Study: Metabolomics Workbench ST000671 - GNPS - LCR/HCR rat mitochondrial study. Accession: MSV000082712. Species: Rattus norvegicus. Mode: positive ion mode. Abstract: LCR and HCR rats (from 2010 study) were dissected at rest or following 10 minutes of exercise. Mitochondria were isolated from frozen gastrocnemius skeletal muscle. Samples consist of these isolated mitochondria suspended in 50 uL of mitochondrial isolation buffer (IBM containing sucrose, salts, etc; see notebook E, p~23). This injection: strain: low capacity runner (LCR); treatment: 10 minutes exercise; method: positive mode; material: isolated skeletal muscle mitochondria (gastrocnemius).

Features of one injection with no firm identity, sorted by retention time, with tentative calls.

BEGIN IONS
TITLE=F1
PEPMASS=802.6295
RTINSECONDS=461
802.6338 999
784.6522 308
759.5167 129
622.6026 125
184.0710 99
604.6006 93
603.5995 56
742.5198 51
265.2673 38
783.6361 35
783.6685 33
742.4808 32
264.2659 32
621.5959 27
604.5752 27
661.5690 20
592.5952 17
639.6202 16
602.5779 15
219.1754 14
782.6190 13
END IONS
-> Best ion formula, uncertain: C45H89NO8P+. This scan alone may not settle the call.

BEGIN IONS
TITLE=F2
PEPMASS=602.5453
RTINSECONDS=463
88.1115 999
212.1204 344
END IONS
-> A weak lead: Cer 37:1;O2, C37H73NO3, [M+Na]+. Another ion of the same compound would help confirm this. Estimated probability 0.62.

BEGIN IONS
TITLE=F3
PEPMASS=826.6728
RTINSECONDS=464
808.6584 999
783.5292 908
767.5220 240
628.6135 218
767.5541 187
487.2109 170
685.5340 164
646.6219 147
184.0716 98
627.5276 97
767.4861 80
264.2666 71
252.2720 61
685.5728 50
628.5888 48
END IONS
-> Best ion formula, uncertain: C48H92NO9+.
